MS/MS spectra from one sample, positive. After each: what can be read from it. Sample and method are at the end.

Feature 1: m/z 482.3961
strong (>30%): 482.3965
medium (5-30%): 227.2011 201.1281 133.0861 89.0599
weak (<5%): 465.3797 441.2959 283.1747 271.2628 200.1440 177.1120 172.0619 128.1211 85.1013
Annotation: Tentative composition C30H53NNaO2+. Another ion of the same compound would help confirm this. Estimated probability 0.79. RT 12.4 min.
Peak formulas, by exact mass: m/z 85.1013 C6H13+; m/z 200.1440 C14H18N+; m/z 201.1281 C14H17O+; m/z 227.2011 C14H27O2+; m/z 271.2628 C17H35O2+; m/z 482.3965 precursor

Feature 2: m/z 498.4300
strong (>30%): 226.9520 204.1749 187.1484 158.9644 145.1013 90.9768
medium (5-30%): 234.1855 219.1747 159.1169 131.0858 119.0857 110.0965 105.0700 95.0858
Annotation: By mass alone: 159.1169 C12H15+, 145.1013 C11H13+, 131.0858 C10H11+, 119.0857 C9H11+, 110.0965 C7H12N+, 105.0700 C8H9+, 95.0858 C7H11+. Formula: undetermined. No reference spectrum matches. RT 12.7 min.

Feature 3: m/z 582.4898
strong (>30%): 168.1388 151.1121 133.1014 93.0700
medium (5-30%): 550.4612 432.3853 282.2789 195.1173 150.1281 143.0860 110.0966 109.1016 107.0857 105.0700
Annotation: Formula candidates: C38H64NO3+, score 0.66. Assuming C38H64NO3+: main product ions: 550.4612 C37H60NO2+, 432.3853 C28H50NO2+, 282.2789 C18H36NO+, 195.1173 C15H15+, 168.1388 C10H18NO+, 151.1121 C10H15O+, 150.1281 C10H16N+, 143.0860 C11H11+, 133.1014 C10H13+, 110.0966 C7H12N+, 109.1016 C8H13+, 107.0857 C8H11+, 105.0700 C8H9+, 93.0700 C7H9+. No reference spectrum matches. RT 12.6 min.

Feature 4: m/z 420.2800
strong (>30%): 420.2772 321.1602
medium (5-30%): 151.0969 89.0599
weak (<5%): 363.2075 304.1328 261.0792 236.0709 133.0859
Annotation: By mass alone: 151.0969 C6H15O4+, 89.0599 C4H9O2+. Formula: undetermined. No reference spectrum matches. RT 12.7 min.

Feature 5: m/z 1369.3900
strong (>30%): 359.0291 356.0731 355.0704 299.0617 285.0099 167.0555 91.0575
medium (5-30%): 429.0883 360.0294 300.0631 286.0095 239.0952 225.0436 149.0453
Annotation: Reads as siloxane background ion. Estimated probability 0.95. RT 12.4 min.

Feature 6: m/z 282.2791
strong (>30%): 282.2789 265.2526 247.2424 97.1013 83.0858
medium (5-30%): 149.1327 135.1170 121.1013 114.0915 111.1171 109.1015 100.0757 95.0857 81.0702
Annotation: Tentatively the lipid FA 18:1 amide (C18H35NO, [M+H]+). Estimated probability 0.52. RT 12.2 min.
Peak formulas, by exact mass: m/z 81.0702 C6H9+; m/z 83.0858 C6H11+ (C12H25NO lost); m/z 95.0857 C7H11+ (C11H25NO lost); m/z 97.1013 C7H13+ (C11H23NO lost); m/z 100.0757 C5H10NO+ (C13H26 lost); m/z 109.1015 C8H13+ (C10H23NO lost); m/z 111.1171 C8H15+ (C10H21NO lost); m/z 114.0915 C6H12NO+ (C12H24 lost); m/z 121.1013 C9H13+ (C9H23NO lost); m/z 135.1170 C10H15+ (C8H21NO lost); m/z 149.1327 C11H17+ (C7H19NO lost); m/z 247.2424 C18H31+ (H2O + NH3 lost); m/z 265.2526 C18H33O+ (NH3 lost); m/z 282.2789 precursor

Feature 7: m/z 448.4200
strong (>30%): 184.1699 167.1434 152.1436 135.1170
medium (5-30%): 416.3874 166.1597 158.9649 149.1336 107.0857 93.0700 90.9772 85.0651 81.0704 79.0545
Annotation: By mass alone: 167.1434 C11H19O+, 166.1597 C11H20N+, 152.1436 C10H18N+, 135.1170 C10H15+, 107.0857 C8H11+, 93.0700 C7H9+, 85.0651 C5H9O+, 81.0704 C6H9+, 79.0545 C6H7+. Formula: undetermined. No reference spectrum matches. RT 12.8 min.

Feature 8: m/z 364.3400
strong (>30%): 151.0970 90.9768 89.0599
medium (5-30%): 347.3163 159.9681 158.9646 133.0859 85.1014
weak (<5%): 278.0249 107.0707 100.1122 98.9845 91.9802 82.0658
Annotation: By mass alone: 151.0970 C6H15O4+, 133.0859 C6H13O3+, 89.0599 C4H9O2+, 85.1014 C6H13+. Formula: undetermined. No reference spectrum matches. RT 12.8 min.

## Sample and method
Source given for the study: environmental samples
Instrument: Q Exactive
This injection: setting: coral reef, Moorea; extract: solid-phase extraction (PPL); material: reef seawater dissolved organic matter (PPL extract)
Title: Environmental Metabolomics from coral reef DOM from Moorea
